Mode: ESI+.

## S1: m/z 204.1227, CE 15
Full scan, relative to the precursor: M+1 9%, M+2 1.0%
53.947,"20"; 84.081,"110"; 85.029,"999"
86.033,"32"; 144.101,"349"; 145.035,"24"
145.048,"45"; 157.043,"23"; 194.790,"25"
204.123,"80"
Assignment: Composition C9H18NO4+; not identified further. This scan alone may not settle the call. Confidence 0.98. Elutes at 51 s.
Fragment ions: 84.081: C5H10N+; 85.029: C4H5O2+; 204.123: precursor

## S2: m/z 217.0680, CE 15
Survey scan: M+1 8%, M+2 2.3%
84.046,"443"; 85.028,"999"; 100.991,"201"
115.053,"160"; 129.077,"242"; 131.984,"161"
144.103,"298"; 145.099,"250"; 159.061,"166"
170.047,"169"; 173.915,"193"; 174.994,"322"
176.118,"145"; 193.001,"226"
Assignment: Tentative composition C7H14NaO6+. The call may need more than this one scan. Much of the strong signal is not assigned to this ion. Elutes at 52 s.

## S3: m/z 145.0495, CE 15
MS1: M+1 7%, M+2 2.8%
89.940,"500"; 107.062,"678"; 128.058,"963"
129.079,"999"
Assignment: Tentative composition C6H9O4+. Much of the strong signal is not assigned to this ion. Elutes at 53 s.

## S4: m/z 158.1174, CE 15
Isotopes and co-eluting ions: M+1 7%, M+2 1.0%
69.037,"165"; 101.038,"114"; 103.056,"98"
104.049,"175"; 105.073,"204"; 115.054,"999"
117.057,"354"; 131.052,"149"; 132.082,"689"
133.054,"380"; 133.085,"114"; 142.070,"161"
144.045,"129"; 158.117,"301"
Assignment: Tentative composition C8H16NO2+. Much of the strong signal is not assigned to this ion. Elutes at 54 s.

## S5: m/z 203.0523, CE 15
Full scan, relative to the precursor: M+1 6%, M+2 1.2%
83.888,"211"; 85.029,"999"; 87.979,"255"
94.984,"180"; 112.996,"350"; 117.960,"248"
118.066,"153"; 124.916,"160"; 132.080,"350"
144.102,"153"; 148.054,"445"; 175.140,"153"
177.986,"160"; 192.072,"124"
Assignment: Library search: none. No formula scored well. Elutes at 55 s.

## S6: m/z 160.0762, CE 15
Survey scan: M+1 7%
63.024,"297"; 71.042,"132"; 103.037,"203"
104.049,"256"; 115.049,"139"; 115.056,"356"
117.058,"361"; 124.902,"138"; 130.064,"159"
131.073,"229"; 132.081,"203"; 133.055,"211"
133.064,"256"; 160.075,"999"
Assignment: Likely formula C10H9NO ([M+H]+, ion C10H10NO+). This scan alone may not settle the call. Confidence 0.74. Elutes at 56 s.
Fragment ions: 63.024: C5H3+; 104.049: C7H6N+; 115.056: C9H7+; 117.058: C8H7N+•; 131.073: C9H9N+•; 132.081: C9H10N+; 133.064: C9H9O+; 160.075: precursor

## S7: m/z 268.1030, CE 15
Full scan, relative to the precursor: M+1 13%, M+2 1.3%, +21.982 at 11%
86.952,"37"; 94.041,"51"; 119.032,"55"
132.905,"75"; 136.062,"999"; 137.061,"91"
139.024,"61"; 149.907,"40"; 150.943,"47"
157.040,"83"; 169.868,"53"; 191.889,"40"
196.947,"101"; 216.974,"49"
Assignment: Likely formula C10H13N5O4 ([M+H]+, ion C10H14N5O4+). Likely class: Purine nucleosides. Confidence 0.87. Elutes at 57 s.
Fragment ions: 94.041: C4H4N3+; 136.062: C5H6N5+; 139.024: C4H3N4O2+; 157.040: C9H5N2O+
Structure candidates for C10H13N5O4 [M+H]+, most likely first: Adenosine, Nc1ncnc2c1ncn2C1OC(CO)C(O)C1O 0.11; other 0.89

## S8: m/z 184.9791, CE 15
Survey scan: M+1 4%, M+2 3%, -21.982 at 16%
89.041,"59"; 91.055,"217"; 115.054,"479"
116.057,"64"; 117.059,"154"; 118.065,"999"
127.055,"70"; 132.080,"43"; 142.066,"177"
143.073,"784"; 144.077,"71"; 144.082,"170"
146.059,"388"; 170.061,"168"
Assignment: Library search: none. No formula scored well. Elutes at 61 s.

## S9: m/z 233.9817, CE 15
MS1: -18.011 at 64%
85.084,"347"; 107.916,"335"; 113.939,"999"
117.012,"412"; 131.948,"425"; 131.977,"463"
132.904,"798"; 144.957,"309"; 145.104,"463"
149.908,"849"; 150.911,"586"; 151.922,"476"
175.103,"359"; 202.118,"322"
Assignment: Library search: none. No formula scored well. Elutes at 62 s.

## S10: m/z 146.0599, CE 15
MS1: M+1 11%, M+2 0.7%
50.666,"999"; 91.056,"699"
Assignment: Tentative composition C9H8NO+. This scan alone may not settle the call. Much of the strong signal is not assigned to this ion. Elutes at 70 s.

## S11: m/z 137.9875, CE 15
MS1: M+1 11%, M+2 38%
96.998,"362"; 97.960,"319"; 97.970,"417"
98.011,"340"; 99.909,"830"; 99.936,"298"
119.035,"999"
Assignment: Reads as inorganic or metal-containing ion. This scan alone may not settle the call. Confidence 0.77. Elutes at 80 s.

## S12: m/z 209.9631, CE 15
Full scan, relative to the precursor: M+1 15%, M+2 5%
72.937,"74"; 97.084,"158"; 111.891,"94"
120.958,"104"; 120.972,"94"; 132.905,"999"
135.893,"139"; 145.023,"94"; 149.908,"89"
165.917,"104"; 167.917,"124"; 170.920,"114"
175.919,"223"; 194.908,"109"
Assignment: Reads as inorganic or metal-containing ion. This scan alone may not settle the call. Confidence 0.78. Elutes at 84 s.

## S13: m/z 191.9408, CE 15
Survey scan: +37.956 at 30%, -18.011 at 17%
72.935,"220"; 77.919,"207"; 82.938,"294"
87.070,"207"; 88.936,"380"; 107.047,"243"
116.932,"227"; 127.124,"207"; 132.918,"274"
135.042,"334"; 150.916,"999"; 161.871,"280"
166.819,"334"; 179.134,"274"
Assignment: Reads as inorganic or metal-containing ion. This scan alone may not settle the call. Confidence 0.73. Elutes at 88 s.

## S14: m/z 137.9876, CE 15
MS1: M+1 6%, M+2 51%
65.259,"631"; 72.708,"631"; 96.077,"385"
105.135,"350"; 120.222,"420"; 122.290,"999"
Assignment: Reads as inorganic or metal-containing ion. This scan alone may not settle the call. Confidence 0.78. Elutes at 88 s.

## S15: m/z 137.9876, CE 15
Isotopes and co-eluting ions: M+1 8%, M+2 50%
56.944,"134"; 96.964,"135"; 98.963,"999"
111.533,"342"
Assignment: Reads as inorganic or metal-containing ion. This scan alone may not settle the call. Confidence 0.78. Elutes at 96 s.

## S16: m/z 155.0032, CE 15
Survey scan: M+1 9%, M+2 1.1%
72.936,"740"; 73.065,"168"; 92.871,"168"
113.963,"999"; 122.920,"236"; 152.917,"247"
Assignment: Reads as inorganic or metal-containing ion. This scan alone may not settle the call. Confidence 0.78. Elutes at 103 s.

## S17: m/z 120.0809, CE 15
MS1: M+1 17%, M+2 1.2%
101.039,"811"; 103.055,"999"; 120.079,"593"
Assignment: Composition C8H10N+; not identified further. This scan alone may not settle the call. Confidence 0.98. Elutes at 113 s.
Fragment ions: 103.055: C8H7+

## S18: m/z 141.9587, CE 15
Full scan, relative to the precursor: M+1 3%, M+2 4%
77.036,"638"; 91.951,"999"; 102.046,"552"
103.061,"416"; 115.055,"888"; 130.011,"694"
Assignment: Reads as inorganic or metal-containing ion. This scan alone may not settle the call. Confidence 0.75. Elutes at 116 s.

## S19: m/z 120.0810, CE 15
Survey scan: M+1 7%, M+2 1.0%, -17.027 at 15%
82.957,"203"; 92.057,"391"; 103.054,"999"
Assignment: Tentative composition C8H10N+. Confidence 0.55. Elutes at 120 s.
Fragment ions: 103.054: C8H7+

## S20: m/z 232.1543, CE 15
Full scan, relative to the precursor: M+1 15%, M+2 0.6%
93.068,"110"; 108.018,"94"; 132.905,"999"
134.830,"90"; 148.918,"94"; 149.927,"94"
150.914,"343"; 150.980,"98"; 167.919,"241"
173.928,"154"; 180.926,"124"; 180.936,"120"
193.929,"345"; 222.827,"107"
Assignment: Composition C11H22NO4+; not identified further. This scan alone may not settle the call. Much of the strong signal is not assigned to this ion. Elutes at 126 s.

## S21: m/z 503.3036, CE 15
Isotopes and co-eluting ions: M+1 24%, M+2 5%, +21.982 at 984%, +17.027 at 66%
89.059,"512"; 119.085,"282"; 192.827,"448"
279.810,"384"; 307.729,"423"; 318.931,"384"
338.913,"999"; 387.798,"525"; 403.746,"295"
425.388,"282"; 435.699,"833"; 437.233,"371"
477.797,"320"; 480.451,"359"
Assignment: Tentative composition C22H47O12+. Much of the strong signal is not assigned to this ion. Elutes at 136 s.

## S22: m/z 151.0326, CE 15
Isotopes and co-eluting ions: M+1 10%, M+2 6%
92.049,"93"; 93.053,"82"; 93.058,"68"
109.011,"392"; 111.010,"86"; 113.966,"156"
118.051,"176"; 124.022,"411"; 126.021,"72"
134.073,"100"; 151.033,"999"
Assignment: Likely formula C7H6N2S ([M+H]+, ion C7H7N2S+). This scan alone may not settle the call. Confidence 0.80. Elutes at 137 s.
Fragment ions: 92.049: C6H6N+; 93.058: C6H7N+•; 109.011: C6H5S+; 124.022: C6H6NS+; 151.033: precursor
Structure candidates for C7H6N2S [M+H]+, most likely first: 2-Aminobenzothiazole, Nc1nc2ccccc2s1 0.33; other 0.67

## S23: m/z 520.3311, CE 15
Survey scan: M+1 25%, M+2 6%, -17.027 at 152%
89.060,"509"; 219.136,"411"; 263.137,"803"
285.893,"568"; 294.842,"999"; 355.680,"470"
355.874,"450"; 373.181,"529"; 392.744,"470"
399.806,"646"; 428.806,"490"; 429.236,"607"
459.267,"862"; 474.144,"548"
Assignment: Tentative composition C22H50NO12+. Another ion of the same compound would help confirm this. Much of the strong signal is not assigned to this ion. Elutes at 138 s.

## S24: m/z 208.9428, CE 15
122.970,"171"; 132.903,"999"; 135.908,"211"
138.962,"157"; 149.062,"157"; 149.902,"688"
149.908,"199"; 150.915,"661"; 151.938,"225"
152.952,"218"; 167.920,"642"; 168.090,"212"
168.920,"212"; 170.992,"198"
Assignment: Reads as inorganic or metal-containing ion. This scan alone may not settle the call. Confidence 0.78. The spectrum may be mixed. Elutes at 160 s.

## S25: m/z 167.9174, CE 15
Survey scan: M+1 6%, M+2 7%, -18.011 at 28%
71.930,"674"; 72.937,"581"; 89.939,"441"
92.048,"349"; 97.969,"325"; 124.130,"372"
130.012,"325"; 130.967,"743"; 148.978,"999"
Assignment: Reads as inorganic or metal-containing ion. This scan alone may not settle the call. Confidence 0.78. Elutes at 162 s.

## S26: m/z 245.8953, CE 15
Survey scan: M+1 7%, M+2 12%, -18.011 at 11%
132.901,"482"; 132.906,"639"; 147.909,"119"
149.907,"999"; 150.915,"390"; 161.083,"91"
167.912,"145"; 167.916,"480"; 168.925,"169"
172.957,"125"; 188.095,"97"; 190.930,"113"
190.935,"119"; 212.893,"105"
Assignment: Reads as inorganic or metal-containing ion. This scan alone may not settle the call. Confidence 0.78. Elutes at 166 s.

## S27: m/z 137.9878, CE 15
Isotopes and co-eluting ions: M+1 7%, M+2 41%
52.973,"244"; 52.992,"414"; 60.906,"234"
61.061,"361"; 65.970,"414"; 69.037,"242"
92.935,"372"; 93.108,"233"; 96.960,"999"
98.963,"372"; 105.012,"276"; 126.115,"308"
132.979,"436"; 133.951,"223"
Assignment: Reads as inorganic or metal-containing ion. This scan alone may not settle the call. Confidence 0.78. Elutes at 167 s.

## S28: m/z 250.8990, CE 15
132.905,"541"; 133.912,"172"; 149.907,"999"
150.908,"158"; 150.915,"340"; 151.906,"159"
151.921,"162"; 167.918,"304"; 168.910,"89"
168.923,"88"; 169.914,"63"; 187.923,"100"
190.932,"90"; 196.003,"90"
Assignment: Reads as inorganic or metal-containing ion. Confidence 0.80. Elutes at 177 s.

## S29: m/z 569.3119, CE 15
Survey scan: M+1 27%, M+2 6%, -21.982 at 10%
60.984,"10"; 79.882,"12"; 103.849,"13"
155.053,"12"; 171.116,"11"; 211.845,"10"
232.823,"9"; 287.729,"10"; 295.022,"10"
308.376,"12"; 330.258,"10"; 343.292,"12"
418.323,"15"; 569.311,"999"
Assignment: Tentative composition C24H50NaO13+. Another ion of the same compound would help confirm this. Elutes at 178 s.

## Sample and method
MS platform: Waters SYNAPT G2-S
